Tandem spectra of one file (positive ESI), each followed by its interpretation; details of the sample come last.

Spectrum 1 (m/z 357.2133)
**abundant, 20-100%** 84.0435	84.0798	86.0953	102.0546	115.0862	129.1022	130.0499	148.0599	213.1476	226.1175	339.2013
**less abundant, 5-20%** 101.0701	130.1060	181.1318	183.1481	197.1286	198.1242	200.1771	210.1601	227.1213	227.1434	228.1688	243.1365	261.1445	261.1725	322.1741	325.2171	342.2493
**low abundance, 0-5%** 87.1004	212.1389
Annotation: Likely formula C16H28N4O5 ([M+H]+, ion C16H29N4O5+). Confidence 0.87. Retention time: 2.3 min.
Peak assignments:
84.0435 C4H6NO+
84.0798 C5H10N+
86.0953 C5H12N+
101.0701 C4H9N2O+
102.0546 C4H8NO2+
115.0862 C5H11N2O+
129.1022 C6H13N2O+
130.0499 C5H8NO3+
148.0599 C5H10NO4+
181.1318 C10H17N2O+
183.1481 C10H19N2O+
197.1286 C10H17N2O2+
210.1601 C11H20N3O+
212.1389 C10H18N3O2+
213.1476 C12H21O3+
226.1175 C10H16N3O3+
228.1688 C11H22N3O2+
261.1445 C11H21N2O5+ (loss of C5H8N2)
322.1741 C16H24N3O4+ (loss of H2O + NH3)
339.2013 C16H27N4O4+ (loss of H2O)

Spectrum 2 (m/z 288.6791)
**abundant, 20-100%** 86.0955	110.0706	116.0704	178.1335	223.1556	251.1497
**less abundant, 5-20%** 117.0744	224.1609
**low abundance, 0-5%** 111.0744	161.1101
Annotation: By mass alone: 86.0955 C5H12N+. Commonly read as 86.0955 (leucine or isoleucine immonium), though other structures fit. No confident formula. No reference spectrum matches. Retention time: 2.5 min.

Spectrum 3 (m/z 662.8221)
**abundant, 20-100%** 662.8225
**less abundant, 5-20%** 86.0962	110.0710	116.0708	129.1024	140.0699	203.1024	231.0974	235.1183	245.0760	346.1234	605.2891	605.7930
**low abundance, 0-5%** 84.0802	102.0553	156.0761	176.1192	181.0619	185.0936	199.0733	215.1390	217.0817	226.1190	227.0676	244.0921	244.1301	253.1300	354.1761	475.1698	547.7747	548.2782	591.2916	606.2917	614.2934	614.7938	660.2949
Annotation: By mass alone: 116.0708 C5H10NO2+, 102.0553 C4H8NO2+, 86.0962 C5H12N+, 84.0802 C5H10N+. Commonly read as 86.0962 (leucine or isoleucine immonium), 84.0802 (lysine or pipecolate immonium), though other structures fit. No confident formula. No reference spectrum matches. Retention time: 2.4 min.

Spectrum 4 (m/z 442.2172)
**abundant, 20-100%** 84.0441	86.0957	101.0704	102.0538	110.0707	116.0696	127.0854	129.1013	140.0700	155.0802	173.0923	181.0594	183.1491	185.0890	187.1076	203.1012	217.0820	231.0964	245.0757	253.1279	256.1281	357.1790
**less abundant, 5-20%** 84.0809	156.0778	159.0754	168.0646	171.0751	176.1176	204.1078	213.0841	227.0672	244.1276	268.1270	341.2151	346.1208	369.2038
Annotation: By mass alone: 116.0696 C5H10NO2+, 102.0538 C4H8NO2+, 101.0704 C4H9N2O+, 86.0957 C5H12N+, 84.0809 C5H10N+, 84.0441 C4H6NO+. Commonly read as 86.0957 (leucine or isoleucine immonium), 84.0809 (lysine or pipecolate immonium), 84.0441 (glutamate or glutamine fragment), though other structures fit. Candidate ion formulas, none certain: C20H32N3O8+, score 0.12. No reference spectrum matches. Retention time: 2.4 min.

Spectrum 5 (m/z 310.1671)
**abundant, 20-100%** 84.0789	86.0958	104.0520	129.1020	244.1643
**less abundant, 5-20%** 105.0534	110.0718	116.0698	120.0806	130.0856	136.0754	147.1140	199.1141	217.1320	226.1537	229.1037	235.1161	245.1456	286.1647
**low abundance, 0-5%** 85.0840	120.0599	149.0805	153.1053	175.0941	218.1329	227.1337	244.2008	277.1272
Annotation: By mass alone: 120.0806 C8H10N+, 116.0698 C5H10NO2+, 86.0958 C5H12N+. Commonly read as 120.0806 (phenylalanine immonium), 86.0958 (leucine or isoleucine immonium), though other structures fit. Candidate ion formulas, none certain: C13H28NO5S+, score 0.11. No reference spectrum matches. Retention time: 2.4 min.

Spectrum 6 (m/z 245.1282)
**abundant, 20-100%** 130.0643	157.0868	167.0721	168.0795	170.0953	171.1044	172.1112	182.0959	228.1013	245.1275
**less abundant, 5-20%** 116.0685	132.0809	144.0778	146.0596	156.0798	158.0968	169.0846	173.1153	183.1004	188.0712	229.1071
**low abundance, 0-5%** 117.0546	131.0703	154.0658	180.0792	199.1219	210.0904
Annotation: [M+H]+ of C14H16N2O2; a weak lead is CC1(C)NC(C(=O)O)Cc2c1[nH]c1ccccc21 or something close to it. Confidence 0.50. Retention time: 2.3 min.
Peak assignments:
130.0643 C9H8N+
132.0809 C9H10N+
146.0596 C9H8NO+ (loss of C5H9NO)
154.0658 C11H8N+ (loss of C3H9NO2)
156.0798 C11H10N+ (loss of C3H7NO2)
158.0968 C11H12N+ (loss of C3H5NO2)
167.0721 C12H9N+•
168.0795 C12H10N+ (loss of C2H7NO2)
170.0953 C12H12N+ (loss of C2H5NO2)
171.1044 C12H13N+•
172.1112 C12H14N+ (loss of C2H3NO2)
180.0792 C13H10N+ (loss of CH7NO2)
182.0959 C13H12N+ (loss of CH5NO2)
188.0712 C11H10NO2+ (loss of C3H7N)
199.1219 C13H15N2+ (loss of CH2O2)
210.0904 C14H12NO+ (loss of H2O + NH3)
228.1013 C14H14NO2+ (loss of NH3)
245.1275 C14H17N2O2+ (precursor)
Candidates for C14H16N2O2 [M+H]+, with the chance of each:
36% CC1(C)NC(C(=O)O)Cc2c1[nH]c1ccccc21
18% CCC1NC(C(=O)O)Cc2c1[nH]c1ccccc21
46% not listed

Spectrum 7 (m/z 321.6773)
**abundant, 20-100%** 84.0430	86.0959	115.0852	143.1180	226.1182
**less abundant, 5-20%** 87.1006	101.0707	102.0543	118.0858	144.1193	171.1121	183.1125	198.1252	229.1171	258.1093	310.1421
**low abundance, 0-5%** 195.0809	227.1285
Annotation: By mass alone: 118.0858 C5H12NO2+, 115.0852 C5H11N2O+, 102.0543 C4H8NO2+, 101.0707 C4H9N2O+, 86.0959 C5H12N+. Commonly read as 86.0959 (leucine or isoleucine immonium), though other structures fit. No confident formula. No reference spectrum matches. Retention time: 2.4 min.

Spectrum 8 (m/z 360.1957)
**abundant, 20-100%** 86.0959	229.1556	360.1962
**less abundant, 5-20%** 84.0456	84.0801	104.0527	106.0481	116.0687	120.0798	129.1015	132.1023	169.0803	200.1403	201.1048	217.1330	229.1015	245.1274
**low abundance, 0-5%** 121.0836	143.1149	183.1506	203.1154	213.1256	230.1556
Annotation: Likely formula C16H29N3O4S ([M+H]+, ion C16H30N3O4S+). Confidence 0.87. Retention time: 2.4 min.
Peak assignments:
84.0801 C5H10N+
86.0959 C5H12N+
104.0527 C4H10NS+
120.0798 C8H10N+
129.1015 C6H13N2O+
132.1023 C6H14NO2+
201.1048 C9H17N2OS+
217.1330 C13H17N2O+
229.1015 C10H17N2O2S+
229.1556 C11H21N2O3+
230.1556 C12H24NOS+
245.1274 C14H17N2O2+
360.1962 C16H30N3O4S+ (precursor)
Candidates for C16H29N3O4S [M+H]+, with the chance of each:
26% Met-Pro-Ile, CCC(C)C(NC(=O)C1CCCN1C(=O)C(N)CCSC)C(=O)O
21% Met-Pro-Leu, CSCCC(N)C(=O)N1CCCC1C(=O)NC(CC(C)C)C(=O)O
53% not listed

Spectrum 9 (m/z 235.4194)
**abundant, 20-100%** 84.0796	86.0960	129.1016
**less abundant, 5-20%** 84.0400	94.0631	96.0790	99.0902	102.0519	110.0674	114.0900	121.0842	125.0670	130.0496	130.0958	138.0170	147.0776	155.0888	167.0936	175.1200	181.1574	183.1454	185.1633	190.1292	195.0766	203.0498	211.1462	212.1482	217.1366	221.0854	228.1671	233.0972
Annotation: No confident formula. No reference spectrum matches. Retention time: 2.3 min.

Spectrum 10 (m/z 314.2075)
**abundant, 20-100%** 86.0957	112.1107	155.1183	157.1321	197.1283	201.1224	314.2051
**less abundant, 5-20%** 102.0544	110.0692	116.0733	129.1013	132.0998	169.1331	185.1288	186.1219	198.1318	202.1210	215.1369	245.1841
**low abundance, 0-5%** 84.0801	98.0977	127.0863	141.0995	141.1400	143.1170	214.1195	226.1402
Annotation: The ion is C15H28N3O4+. Class: Carboxylic acids and derivatives. A better scan would help confirm this. Confidence 0.97. Retention time: 2.4 min.
Peak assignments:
84.0801 C5H10N+
86.0957 C5H12N+
102.0544 C4H8NO2+
112.1107 C7H14N+
127.0863 C6H11N2O+
129.1013 C6H13N2O+
143.1170 C7H15N2O+
155.1183 C8H15N2O+
157.1321 C8H17N2O+
169.1331 C9H17N2O+
185.1288 C9H17N2O2+
186.1219 C8H16N3O2+
197.1283 C10H17N2O2+
201.1224 C9H17N2O3+
202.1210 C13H16NO+
215.1369 C10H19N2O3+ (loss of C5H9NO)
245.1841 C12H25N2O3+ (loss of C3H3NO)
314.2051 C15H28N3O4+ (precursor)

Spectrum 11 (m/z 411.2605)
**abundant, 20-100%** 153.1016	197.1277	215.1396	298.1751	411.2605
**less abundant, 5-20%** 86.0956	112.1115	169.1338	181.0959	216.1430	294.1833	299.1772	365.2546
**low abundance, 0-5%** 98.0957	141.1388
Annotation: Likely formula C20H34N4O5 ([M+H]+, ion C20H35N4O5+). Confidence 0.85. Retention time: 2.4 min.
Peak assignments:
86.0956 C5H12N+
98.0957 C6H12N+
112.1115 C7H14N+
141.1388 C8H17N2+
153.1016 C8H13N2O+
169.1338 C9H17N2O+
181.0959 C9H13N2O2+
197.1277 C10H17N2O2+
215.1396 C10H19N2O3+
298.1751 C14H24N3O4+
365.2546 C19H33N4O3+ (loss of CH2O2)
411.2605 C20H35N4O5+ (precursor)

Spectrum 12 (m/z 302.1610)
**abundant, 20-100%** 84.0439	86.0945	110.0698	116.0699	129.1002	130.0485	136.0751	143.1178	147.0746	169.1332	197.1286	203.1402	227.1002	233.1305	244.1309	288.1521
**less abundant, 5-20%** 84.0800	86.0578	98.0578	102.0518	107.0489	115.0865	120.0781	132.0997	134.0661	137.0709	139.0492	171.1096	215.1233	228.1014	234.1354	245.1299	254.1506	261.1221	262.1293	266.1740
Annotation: By mass alone: 116.0699 C5H10NO2+, 115.0865 C5H11N2O+, 84.0800 C5H10N+, 84.0439 C4H6NO+. Commonly read as 84.0800 (lysine or pipecolate immonium), 84.0439 (glutamate or glutamine fragment), though other structures fit. Candidate ion formulas, none certain: C15H20N5O2+, score 0.18. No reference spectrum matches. Retention time: 2.3 min.

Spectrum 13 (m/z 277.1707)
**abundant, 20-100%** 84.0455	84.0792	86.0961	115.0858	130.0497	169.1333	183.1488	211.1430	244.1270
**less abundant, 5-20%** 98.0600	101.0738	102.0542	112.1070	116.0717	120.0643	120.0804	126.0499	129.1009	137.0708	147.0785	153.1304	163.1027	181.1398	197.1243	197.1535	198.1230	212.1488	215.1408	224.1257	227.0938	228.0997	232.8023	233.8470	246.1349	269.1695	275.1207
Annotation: By mass alone: 120.0804 C8H10N+, 115.0858 C5H11N2O+, 102.0542 C4H8NO2+, 86.0961 C5H12N+. Commonly read as 86.0961 (leucine or isoleucine immonium), though other structures fit. No confident formula. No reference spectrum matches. Retention time: 2.4 min.

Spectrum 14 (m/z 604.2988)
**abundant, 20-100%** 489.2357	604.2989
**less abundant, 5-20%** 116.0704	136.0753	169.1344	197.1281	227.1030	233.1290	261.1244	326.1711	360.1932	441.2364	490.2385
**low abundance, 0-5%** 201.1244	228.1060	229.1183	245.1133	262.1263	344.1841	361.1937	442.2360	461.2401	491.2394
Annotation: Likely beta-casochemotide-1, CC(C)C(NC(=O)C1CCCN1C(=O)C(N)Cc1ccc(O)cc1)C(=O)NC(CCC(=O)O)C(=O)N1CCCC1C(=O)O or a close isomer (C29H41N5O9, [M+H]+). Class: Polypeptides. Confidence 0.77. Retention time: 2.4 min.
Peak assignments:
116.0704 C5H10NO2+
136.0753 C8H10NO+
169.1344 C9H17N2O+
197.1281 C10H17N2O2+
227.1030 C10H15N2O4+
229.1183 C10H17N2O4+
233.1290 C13H17N2O2+
245.1133 C10H17N2O5+
261.1244 C14H17N2O3+
326.1711 C15H24N3O5+
344.1841 C20H26NO4+
604.2989 C29H42N5O9+ (precursor)
Candidates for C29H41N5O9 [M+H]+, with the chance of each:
77% beta-casochemotide-1, CC(C)C(NC(=O)C1CCCN1C(=O)C(N)Cc1ccc(O)cc1)C(=O)NC(CCC(=O)O)C(=O)N1CCCC1C(=O)O
23% not listed

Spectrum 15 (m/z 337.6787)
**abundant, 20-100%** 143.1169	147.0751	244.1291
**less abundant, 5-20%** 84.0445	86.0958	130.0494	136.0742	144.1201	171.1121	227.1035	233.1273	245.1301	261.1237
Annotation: By mass alone: 130.0494 C5H8NO3+, 86.0958 C5H12N+, 84.0445 C4H6NO+. No confident formula. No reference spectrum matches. Retention time: 2.4 min.

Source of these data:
Source given for the study: Homo sapiens
Mass spectrometer: maXis
Preparation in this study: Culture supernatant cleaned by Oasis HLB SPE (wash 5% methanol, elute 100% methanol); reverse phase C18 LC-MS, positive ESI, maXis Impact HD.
Sample: strain: Streptococcus cristatus F0329; material: culture supernatant; medium: brain heart infusion broth; setting: aerobic; extract: SPE, 100% methanol elution; method: C18 reverse phase, positive ESI, maXis Impact HD
Dataset: HMP cultures full set
Keywords: bacteria, cultures, gut
